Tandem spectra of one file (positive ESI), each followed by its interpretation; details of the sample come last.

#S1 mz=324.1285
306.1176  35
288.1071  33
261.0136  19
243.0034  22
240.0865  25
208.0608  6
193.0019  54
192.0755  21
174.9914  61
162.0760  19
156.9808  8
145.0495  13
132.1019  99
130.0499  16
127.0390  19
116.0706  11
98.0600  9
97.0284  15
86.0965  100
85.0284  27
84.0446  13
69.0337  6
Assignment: Best ion formula, uncertain: C12H22NO9+. Confidence 0.83. RT 21 s.
Peak assignments: 69.0337 = C4H5O+; 84.0446 = C4H6NO+; 85.0284 = C4H5O2+; 86.0965 = C5H12N+; 97.0284 = C5H5O2+; 98.0600 = C5H8NO+; 116.0706 = C5H10NO2+; 127.0390 = C6H7O3+; 130.0499 = C5H8NO3+; 132.1019 = C6H14NO2+; 145.0495 = C6H9O4+; 162.0760 = C6H12NO4+; 208.0608 = C10H10NO4+; 240.0865 = C11H14NO5+ (loss of CH8O4); 288.1071 = C12H18NO7+ (loss of 2 H2O); 306.1176 = C12H20NO8+ (loss of H2O)

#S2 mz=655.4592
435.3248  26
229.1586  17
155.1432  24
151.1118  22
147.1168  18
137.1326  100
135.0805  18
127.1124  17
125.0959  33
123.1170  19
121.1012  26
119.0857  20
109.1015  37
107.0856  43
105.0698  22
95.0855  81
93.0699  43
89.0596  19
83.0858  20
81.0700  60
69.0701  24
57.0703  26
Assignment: Best ion formula, uncertain: C40H63O7+. Confidence 0.79. RT 302 s.
Peak assignments: 57.0703 = C4H9+; 69.0701 = C5H9+; 81.0700 = C6H9+; 83.0858 = C6H11+; 93.0699 = C7H9+; 95.0855 = C7H11+; 105.0698 = C8H9+; 107.0856 = C8H11+; 109.1015 = C8H13+; 119.0857 = C9H11+; 121.1012 = C9H13+; 123.1170 = C9H15+; 125.0959 = C8H13O+; 127.1124 = C8H15O+; 135.0805 = C9H11O+; 137.1326 = C10H17+; 147.1168 = C11H15+; 151.1118 = C10H15O+; 155.1432 = C10H19O+; 229.1586 = C16H21O+; 435.3248 = C30H43O2+

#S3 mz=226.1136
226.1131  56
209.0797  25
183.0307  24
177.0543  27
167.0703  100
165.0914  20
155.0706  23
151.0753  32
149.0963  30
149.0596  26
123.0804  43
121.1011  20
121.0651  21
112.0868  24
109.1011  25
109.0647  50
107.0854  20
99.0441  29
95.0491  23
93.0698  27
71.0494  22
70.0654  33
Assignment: Low-mass fragments fit 149.0963 C10H13O+, 112.0868 C5H10N3+. RT 78 s.

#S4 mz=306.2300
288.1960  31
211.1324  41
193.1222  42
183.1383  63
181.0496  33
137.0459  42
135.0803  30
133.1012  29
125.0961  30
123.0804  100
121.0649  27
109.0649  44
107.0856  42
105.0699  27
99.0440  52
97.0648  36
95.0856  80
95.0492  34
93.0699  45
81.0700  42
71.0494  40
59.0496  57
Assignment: Low-mass fragments fit 137.0459 C5H5N4O+, 105.0699 C8H9+, 99.0440 C5H7O2+, 97.0648 C6H9O+, 95.0856 C7H11+, 95.0492 C6H7O+, 93.0699 C7H9+, 81.0700 C6H9+, 71.0494 C4H7O+, 59.0496 C3H7O+. RT 146 s.

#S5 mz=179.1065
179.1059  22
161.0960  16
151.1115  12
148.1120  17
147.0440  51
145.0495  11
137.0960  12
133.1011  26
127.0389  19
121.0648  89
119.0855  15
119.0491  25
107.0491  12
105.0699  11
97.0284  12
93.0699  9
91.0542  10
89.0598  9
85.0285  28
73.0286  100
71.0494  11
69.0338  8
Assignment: Precursor loses H2O to 161.0960, CO to 151.1115, CH2O2 to 133.1011, C2H4O2 to 119.0855. Low-mass fragments fit 133.1011 C10H13+, 121.0648 C8H9O+, 119.0855 C9H11+, 107.0491 C7H7O+, 105.0699 C8H9+, 97.0284 C5H5O2+, 93.0699 C7H9+, 91.0542 C7H7+, 85.0285 C4H5O2+, 73.0286 C3H5O2+, 71.0494 C4H7O+, 69.0338 C4H5O+. RT 89 s.

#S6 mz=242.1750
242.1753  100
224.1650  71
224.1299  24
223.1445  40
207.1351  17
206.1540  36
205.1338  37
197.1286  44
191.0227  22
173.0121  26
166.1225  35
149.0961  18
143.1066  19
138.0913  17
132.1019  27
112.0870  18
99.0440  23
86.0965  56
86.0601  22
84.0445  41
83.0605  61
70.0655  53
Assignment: Best ion formula, uncertain: C13H24NO3+. Confidence 0.86. RT 29 s.
Peak assignments: 70.0655 = C4H8N+; 84.0445 = C4H6NO+; 86.0601 = C4H8NO+; 86.0965 = C5H12N+; 99.0440 = C5H7O2+; 132.1019 = C6H14NO2+; 138.0913 = C8H12NO+; 143.1066 = C8H15O2+ (loss of C5H9NO); 149.0961 = C10H13O+ (loss of C3H11NO2); 166.1225 = C10H16NO+ (loss of C3H8O2); 206.1540 = C13H20NO+ (loss of 2 H2O); 224.1650 = C13H22NO2+ (loss of H2O); 242.1753 = precursor

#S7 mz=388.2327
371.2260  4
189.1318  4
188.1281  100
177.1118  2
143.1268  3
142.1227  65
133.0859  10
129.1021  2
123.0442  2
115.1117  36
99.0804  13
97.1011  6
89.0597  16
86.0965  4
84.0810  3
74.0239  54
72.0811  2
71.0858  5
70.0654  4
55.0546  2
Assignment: Best ion formula, uncertain: C19H34NO7+. Confidence 0.81. RT 88 s.
Ranked candidates for C19H33NO7 [M+H]+: CC1OC(=O)C(N(C(=O)OC(C)(C)C)C(=O)OC(C)(C)C)CCCCC1O, p=13%; CC1CC(O)CCCC(N(C(=O)OC(C)(C)C)C(=O)OC(C)(C)C)C(=O)O1, p=8%; something else, p=79%
Peak assignments: 71.0858 = C5H11+; 74.0239 = C2H4NO2+; 86.0965 = C5H12N+; 89.0597 = C4H9O2+; 97.1011 = C7H13+; 99.0804 = C6H11O+; 115.1117 = C7H15O+; 133.0859 = C6H13O3+; 142.1227 = C8H16NO+; 188.1281 = C9H18NO3+

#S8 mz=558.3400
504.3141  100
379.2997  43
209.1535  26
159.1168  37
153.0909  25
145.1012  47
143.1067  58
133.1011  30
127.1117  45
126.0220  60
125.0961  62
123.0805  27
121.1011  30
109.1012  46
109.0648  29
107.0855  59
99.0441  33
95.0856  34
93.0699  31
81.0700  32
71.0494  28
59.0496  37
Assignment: Low-mass fragments fit 159.1168 C12H15+, 145.1012 C11H13+, 143.1067 C8H15O2+, 133.1011 C10H13+, 127.1117 C8H15O+, 125.0961 C8H13O+, 123.0805 C8H11O+, 121.1011 C9H13+, 109.1012 C8H13+, 109.0648 C7H9O+, 107.0855 C8H11+, 99.0441 C5H7O2+, 95.0856 C7H11+, 93.0699 C7H9+, 81.0700 C6H9+, 71.0494 C4H7O+, 59.0496 C3H7O+. RT 200 s.

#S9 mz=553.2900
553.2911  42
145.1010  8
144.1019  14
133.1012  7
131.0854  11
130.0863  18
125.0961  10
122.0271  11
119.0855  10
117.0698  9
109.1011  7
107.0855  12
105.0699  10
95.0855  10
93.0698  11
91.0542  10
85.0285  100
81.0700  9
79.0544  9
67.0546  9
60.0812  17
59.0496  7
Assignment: Low-mass fragments fit 145.1010 C11H13+, 144.1019 C7H14NO2+, 133.1012 C10H13+, 131.0854 C10H11+, 130.0863 C6H12NO2+, 125.0961 C8H13O+, 119.0855 C9H11+, 117.0698 C9H9+, 109.1011 C8H13+, 107.0855 C8H11+, 105.0699 C8H9+, 95.0855 C7H11+, 93.0698 C7H9+, 91.0542 C7H7+, 85.0285 C4H5O2+, 81.0700 C6H9+, 79.0544 C6H7+, 67.0546 C5H7+, 60.0812 C3H10N+, 59.0496 C3H7O+. Possible markers: 85.0285 (the acylcarnitine marker). Candidate ion formulas, none certain: C31H41N2O7+ 0.36. RT 194 s.

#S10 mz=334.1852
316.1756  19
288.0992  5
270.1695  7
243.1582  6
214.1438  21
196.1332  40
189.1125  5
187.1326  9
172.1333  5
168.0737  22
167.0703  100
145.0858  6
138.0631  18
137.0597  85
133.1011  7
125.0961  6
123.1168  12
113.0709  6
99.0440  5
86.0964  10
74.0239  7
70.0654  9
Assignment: Best ion formula, uncertain: C15H28NO7+. Confidence 0.78. RT 97 s.
Peak assignments: 70.0654 = C4H8N+; 74.0239 = C2H4NO2+; 86.0964 = C5H12N+; 99.0440 = C5H7O2+; 123.1168 = C9H15+; 125.0961 = C8H13O+; 133.1011 = C10H13+; 137.0597 = C8H9O2+; 145.0858 = C7H13O3+; 167.0703 = C9H11O3+; 172.1333 = C9H18NO2+; 187.1326 = C10H19O3+; 189.1125 = C9H17O4+; 196.1332 = C11H18NO2+; 214.1438 = C11H20NO3+; 243.1582 = C13H23O4+ (loss of C2H5NO3); 270.1695 = C14H24NO4+ (loss of CH2O2 + H2O); 316.1756 = C15H26NO6+ (loss of H2O)

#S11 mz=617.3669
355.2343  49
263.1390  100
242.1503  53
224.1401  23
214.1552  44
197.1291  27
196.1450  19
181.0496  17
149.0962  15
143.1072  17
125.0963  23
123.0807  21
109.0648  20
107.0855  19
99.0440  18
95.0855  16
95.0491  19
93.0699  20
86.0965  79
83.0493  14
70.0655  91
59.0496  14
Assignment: C31H49N6O7+; most likely C31H48N6O7 as [M+H]+. No structure assigned. This scan alone may not settle the call. Confidence 0.84. RT 157 s.
Peak assignments: 59.0496 = C3H7O+; 70.0655 = C4H8N+; 83.0493 = C5H7O+; 86.0965 = C5H12N+; 93.0699 = C7H9+; 95.0491 = C6H7O+; 95.0855 = C7H11+; 99.0440 = C5H7O2+; 107.0855 = C8H11+; 109.0648 = C7H9O+; 123.0807 = C8H11O+; 125.0963 = C8H13O+; 143.1072 = C8H15O2+; 149.0962 = C10H13O+; 181.0496 = C9H9O4+; 196.1450 = C10H18N3O+; 197.1291 = C10H17N2O2+; 214.1552 = C10H20N3O2+; 224.1401 = C11H18N3O2+; 242.1503 = C11H20N3O3+; 263.1390 = C14H19N2O3+; 355.2343 = C17H31N4O4+

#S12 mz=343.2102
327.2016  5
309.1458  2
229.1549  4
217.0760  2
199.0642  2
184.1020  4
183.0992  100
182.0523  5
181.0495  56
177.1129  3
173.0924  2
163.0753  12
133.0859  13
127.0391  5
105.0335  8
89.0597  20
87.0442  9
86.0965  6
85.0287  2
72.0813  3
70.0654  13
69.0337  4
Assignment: Low-mass fragments fit 133.0859 C6H13O3+, 89.0597 C4H9O2+, 87.0442 C4H7O2+, 86.0965 C5H12N+, 70.0654 C4H8N+. Possible markers: 89.0597 (polyethylene glycol unit). RT 57 s.

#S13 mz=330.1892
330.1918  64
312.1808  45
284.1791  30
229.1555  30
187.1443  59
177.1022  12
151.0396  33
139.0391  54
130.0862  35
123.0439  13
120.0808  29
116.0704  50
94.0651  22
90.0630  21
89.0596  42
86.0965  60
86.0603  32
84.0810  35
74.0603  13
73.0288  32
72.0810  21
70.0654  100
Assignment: Low-mass fragments fit 139.0391 C7H7O3+, 130.0862 C6H12NO2+, 120.0808 C8H10N+, 116.0704 C5H10NO2+, 94.0651 C6H8N+, 89.0596 C4H9O2+, 86.0965 C5H12N+, 86.0603 C4H8NO+, 84.0810 C5H10N+, 74.0603 C3H8NO+, 73.0288 C3H5O2+, 72.0810 C4H10N+, 70.0654 C4H8N+. Possible markers: 120.0808 (phenylalanine immonium), 89.0596 (polyethylene glycol unit), 86.0965 (leucine or isoleucine immonium). RT 79 s.

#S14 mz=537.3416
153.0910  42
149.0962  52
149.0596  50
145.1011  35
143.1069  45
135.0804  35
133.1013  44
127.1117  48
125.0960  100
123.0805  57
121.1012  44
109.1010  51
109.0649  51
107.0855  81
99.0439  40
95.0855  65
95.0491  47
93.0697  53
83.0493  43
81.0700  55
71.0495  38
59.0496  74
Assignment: Best ion formula, uncertain: C30H49O8+. This ion alone may not settle the call. Confidence 0.87. RT 242 s.
Peak assignments: 59.0496 = C3H7O+; 71.0495 = C4H7O+; 81.0700 = C6H9+; 83.0493 = C5H7O+; 93.0697 = C7H9+; 95.0491 = C6H7O+; 95.0855 = C7H11+; 99.0439 = C5H7O2+; 107.0855 = C8H11+; 109.0649 = C7H9O+; 109.1010 = C8H13+; 121.1012 = C9H13+; 123.0805 = C8H11O+; 125.0960 = C8H13O+; 127.1117 = C8H15O+; 133.1013 = C10H13+; 135.0804 = C9H11O+; 143.1069 = C8H15O2+; 145.1011 = C11H13+; 149.0596 = C9H9O2+; 149.0962 = C10H13O+; 153.0910 = C9H13O2+

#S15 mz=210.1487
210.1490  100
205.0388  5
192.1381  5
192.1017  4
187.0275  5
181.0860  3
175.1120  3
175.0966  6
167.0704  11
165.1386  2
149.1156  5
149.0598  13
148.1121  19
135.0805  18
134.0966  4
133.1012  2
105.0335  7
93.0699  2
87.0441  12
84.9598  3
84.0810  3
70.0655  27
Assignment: C12H20NO2+; most likely C12H19NO2 as [M+H]+. No structure assigned. Confidence 0.77. RT 52 s.
Peak assignments: 70.0655 = C4H8N+; 84.0810 = C5H10N+; 87.0441 = C4H7O2+; 93.0699 = C7H9+; 105.0335 = C7H5O+; 133.1012 = C10H13+ (loss of C2H7NO2); 134.0966 = C9H12N+ (loss of C3H8O2); 135.0805 = C9H11O+ (loss of C3H9NO); 148.1121 = C10H14N+ (loss of C2H6O2); 175.1120 = C12H15O+ (loss of H2O + NH3); 192.1381 = C12H18NO+ (loss of H2O); 210.1490 = precursor

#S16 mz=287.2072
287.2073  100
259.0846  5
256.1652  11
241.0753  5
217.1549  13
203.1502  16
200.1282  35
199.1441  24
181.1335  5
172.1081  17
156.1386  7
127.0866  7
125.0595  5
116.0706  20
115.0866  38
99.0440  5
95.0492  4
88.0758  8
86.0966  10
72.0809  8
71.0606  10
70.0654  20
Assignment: C13H27N4O3+; most likely C13H26N4O3 as [M+H]+. No structure assigned. Confidence 0.82. RT 82 s.
Peak assignments: 70.0654 = C4H8N+; 71.0606 = C3H7N2+; 72.0809 = C4H10N+; 86.0966 = C5H12N+; 88.0758 = C4H10NO+; 95.0492 = C6H7O+; 99.0440 = C5H7O2+; 115.0866 = C5H11N2O+; 116.0706 = C5H10NO2+; 125.0595 = C7H9O2+; 127.0866 = C6H11N2O+; 156.1386 = C9H18NO+; 172.1081 = C7H14N3O2+; 181.1335 = C10H17N2O+; 199.1441 = C10H19N2O2+ (loss of C3H8N2O); 200.1282 = C10H18NO3+ (loss of C3H9N3); 203.1502 = C8H19N4O2+ (loss of C5H8O); 217.1549 = C10H21N2O3+ (loss of C3H6N2); 256.1652 = C12H22N3O3+ (loss of CH5N); 287.2073 = precursor

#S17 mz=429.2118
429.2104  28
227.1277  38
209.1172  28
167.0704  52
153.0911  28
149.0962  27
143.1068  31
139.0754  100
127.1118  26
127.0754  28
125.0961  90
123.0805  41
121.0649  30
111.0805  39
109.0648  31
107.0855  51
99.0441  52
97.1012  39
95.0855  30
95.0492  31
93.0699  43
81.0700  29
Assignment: Ion formula C21H33O9+; adduct and structure open. This scan alone may not settle the call. Confidence 0.90. RT 170 s.
Peak assignments: 81.0700 = C6H9+; 93.0699 = C7H9+; 95.0492 = C6H7O+; 95.0855 = C7H11+; 97.1012 = C7H13+; 99.0441 = C5H7O2+; 107.0855 = C8H11+; 109.0648 = C7H9O+; 111.0805 = C7H11O+; 121.0649 = C8H9O+; 123.0805 = C8H11O+; 125.0961 = C8H13O+; 127.0754 = C7H11O2+; 127.1118 = C8H15O+; 139.0754 = C8H11O2+; 143.1068 = C8H15O2+; 149.0962 = C10H13O+; 153.0911 = C9H13O2+; 167.0704 = C9H11O3+; 209.1172 = C12H17O3+; 227.1277 = C12H19O4+; 429.2104 = precursor

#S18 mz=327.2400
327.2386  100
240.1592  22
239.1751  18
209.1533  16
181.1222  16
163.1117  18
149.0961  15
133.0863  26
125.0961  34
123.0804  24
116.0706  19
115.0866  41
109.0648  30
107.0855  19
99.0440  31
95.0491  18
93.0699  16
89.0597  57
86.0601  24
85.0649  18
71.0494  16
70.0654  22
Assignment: Low-mass fragments fit 163.1117 C11H15O+, 149.0961 C10H13O+, 125.0961 C8H13O+, 123.0804 C8H11O+, 116.0706 C5H10NO2+, 115.0866 C5H11N2O+, 109.0648 C7H9O+, 107.0855 C8H11+, 99.0440 C5H7O2+, 95.0491 C6H7O+, 93.0699 C7H9+, 89.0597 C4H9O2+, 86.0601 C4H8NO+, 85.0649 C5H9O+, 71.0494 C4H7O+, 70.0654 C4H8N+. Possible markers: 89.0597 (polyethylene glycol unit), 70.0654 (proline immonium). RT 137 s.

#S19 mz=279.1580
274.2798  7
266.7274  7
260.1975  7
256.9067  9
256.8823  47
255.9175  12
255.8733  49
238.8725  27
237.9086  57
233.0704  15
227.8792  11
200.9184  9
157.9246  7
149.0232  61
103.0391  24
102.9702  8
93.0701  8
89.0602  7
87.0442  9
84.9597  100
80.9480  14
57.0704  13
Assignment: Low-mass fragments fit 103.0391 C4H7O3+, 93.0701 C7H9+, 89.0602 C4H9O2+, 87.0442 C4H7O2+, 57.0704 C4H9+. RT 535 s.

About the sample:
Source given for the study: environmental samples
Mass spectrometer: Q Exactive
Preparation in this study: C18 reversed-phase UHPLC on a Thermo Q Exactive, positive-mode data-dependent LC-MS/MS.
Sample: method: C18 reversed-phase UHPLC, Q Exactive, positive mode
Dataset: EMP 500 Metabolomics
